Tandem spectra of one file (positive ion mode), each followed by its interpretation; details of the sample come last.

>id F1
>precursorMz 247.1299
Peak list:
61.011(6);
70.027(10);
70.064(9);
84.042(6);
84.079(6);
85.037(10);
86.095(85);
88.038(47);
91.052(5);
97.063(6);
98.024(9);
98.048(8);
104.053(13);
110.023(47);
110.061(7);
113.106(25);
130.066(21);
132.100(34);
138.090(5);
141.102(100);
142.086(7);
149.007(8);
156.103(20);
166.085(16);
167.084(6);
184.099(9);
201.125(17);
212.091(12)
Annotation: Losses from the precursor: H2O + NH3 to 212.091, CH2O2 to 201.125. Fragments with one fitting formula: 142.086 C7H12NO2+, 98.024 C4H4NO2+. No confident formula. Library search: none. It comes off at 40 s.

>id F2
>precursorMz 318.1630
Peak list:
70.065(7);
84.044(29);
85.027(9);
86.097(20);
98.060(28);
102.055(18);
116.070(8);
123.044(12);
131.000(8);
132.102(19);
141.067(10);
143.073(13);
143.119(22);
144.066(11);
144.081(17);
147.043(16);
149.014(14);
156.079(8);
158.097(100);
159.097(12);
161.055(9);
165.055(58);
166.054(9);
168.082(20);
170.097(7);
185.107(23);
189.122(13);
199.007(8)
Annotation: Fragments with one fitting formula: 158.097 C11H12N+, 86.097 C5H12N+, 84.044 C4H6NO+. Often a marker: 86.097 (leucine or isoleucine immonium), 84.044 (glutamate or glutamine fragment); isomers are possible. No confident formula. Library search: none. It comes off at 67 s.

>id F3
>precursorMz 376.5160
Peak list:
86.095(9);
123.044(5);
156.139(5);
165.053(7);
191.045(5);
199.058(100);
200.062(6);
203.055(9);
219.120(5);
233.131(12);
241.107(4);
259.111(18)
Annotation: Fragments with one fitting formula: 156.139 C9H18NO+, 123.044 C7H7O2+. No confident formula. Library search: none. It comes off at 70 s.

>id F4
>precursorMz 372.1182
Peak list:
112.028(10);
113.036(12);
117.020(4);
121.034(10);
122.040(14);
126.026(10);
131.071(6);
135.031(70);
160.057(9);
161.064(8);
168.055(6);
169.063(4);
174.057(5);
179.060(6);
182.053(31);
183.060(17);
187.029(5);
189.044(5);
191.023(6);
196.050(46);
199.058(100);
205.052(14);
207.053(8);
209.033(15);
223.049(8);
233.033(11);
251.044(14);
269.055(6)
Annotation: Fragments with one fitting formula: 168.055 C10H6N3+, 131.071 C6H11O3+. No confident formula. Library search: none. It comes off at 77 s.

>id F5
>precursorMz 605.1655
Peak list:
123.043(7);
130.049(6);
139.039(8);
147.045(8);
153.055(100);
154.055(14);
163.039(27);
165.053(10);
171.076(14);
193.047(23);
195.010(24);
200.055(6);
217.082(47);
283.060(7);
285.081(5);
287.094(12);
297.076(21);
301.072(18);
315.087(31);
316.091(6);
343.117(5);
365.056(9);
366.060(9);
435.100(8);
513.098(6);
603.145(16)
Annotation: C32H29O12+; most likely C32H28O12 as [M+H]+. No structure assigned. A better scan would help confirm this. It comes off at 108 s.

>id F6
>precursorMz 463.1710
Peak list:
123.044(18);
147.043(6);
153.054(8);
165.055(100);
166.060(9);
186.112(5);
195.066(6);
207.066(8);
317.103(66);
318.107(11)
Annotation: Fragments with one fitting formula: 123.044 C7H7O2+. No confident formula. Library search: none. It comes off at 167 s.

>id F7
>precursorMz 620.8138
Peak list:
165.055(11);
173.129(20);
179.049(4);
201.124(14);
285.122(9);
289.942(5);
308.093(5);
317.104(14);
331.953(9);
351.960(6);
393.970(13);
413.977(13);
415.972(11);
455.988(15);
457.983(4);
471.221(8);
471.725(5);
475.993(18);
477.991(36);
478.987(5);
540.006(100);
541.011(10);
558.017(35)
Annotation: Likely inorganic or metal-containing ion. It comes off at 174 s.

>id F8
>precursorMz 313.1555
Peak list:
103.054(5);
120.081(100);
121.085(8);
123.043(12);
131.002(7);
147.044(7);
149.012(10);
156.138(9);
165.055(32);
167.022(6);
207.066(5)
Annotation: Tentatively Phe-Phe, NC(Cc1ccccc1)C(=O)NC(Cc1ccccc1)C(=O)O or a related isomer (C18H20N2O3, [M+H]+). Class: Carboxylic acids and derivatives. It comes off at 191 s.
Structure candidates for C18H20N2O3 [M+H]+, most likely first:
- Phe-Phe, NC(Cc1ccccc1)C(=O)NC(Cc1ccccc1)C(=O)O, p=0.56
- Cc1ccc(NC(=O)NC(Cc2ccccc2)C(=O)O)cc1C, p=0.03
- none of these, p=0.41

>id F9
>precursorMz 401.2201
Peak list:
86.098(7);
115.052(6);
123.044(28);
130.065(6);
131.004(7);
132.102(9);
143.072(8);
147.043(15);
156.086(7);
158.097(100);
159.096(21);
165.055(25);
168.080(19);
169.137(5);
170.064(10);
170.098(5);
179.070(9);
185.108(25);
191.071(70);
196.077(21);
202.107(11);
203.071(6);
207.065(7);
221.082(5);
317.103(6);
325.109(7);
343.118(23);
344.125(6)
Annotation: Fragments with one fitting formula: 132.102 C6H14NO2+, 130.065 C9H8N+, 123.044 C7H7O2+. No confident formula. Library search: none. It comes off at 223 s.

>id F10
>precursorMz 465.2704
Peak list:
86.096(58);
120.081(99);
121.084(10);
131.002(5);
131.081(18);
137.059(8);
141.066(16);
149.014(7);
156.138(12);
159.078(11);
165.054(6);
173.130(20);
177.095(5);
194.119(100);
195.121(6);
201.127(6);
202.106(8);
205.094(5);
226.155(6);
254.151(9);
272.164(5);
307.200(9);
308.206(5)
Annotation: Fragments with one fitting formula: 156.138 C9H18NO+, 131.081 C5H11N2O2+, 120.081 C8H10N+. Often a marker: 120.081 (phenylalanine immonium); isomers are possible. No confident formula. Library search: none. It comes off at 239 s.

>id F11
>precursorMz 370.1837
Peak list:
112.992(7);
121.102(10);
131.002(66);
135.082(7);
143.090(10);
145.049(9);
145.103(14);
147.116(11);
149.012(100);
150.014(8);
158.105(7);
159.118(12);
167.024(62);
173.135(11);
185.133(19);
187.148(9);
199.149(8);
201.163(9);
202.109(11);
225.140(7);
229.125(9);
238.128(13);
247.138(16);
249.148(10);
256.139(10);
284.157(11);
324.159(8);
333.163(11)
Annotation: Fragments with one fitting formula: 121.102 C9H13+. No confident formula. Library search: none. It comes off at 288 s.

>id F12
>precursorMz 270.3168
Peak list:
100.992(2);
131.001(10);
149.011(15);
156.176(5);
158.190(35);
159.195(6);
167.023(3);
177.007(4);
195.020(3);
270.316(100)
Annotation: Best ion formula, uncertain: C18H40N+. A better scan would help confirm this. It comes off at 372 s.

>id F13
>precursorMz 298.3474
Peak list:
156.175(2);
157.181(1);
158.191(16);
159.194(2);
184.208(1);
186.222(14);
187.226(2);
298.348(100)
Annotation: Composition C20H44N+; not identified further. A better scan would help confirm this. It comes off at 408 s.

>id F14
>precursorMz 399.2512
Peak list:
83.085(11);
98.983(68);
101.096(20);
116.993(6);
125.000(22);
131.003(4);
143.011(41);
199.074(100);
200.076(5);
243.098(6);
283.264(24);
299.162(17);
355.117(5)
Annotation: Composition C18H40O7P+; not identified further. Another ion of the same compound would help confirm this. It comes off at 409 s.

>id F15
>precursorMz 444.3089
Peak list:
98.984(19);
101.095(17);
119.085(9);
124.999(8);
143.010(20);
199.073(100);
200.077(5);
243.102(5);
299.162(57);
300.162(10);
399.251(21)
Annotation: Losses from the precursor: C2H7N to 399.251. C20H47NO7P+; most likely C20H43O7P as [M+NH4]+. No structure assigned. It comes off at 410 s.
Structure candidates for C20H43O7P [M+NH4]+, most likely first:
- CCCCCCOCCOP(=O)(OCCOCCCC)OCCOCCCC (in silico), p=0.10
- none of these, p=0.90

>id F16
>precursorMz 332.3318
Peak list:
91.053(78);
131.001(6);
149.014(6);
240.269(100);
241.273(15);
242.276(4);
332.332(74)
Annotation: Benzyl-dimethyl-tetradecylammonium, CCCCCCCCCCCCCC[N+](C)(C)Cc1ccccc1 or a close isomer (C23H42N, [M]+). It comes off at 424 s.

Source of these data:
Source: Malus domestica
Instrument: maXis
This injection: material: apple cider; extract: ethanol-water (9:1); strain: Granny; method: maXis Impact HD, C18, positive
Tags: apple cider
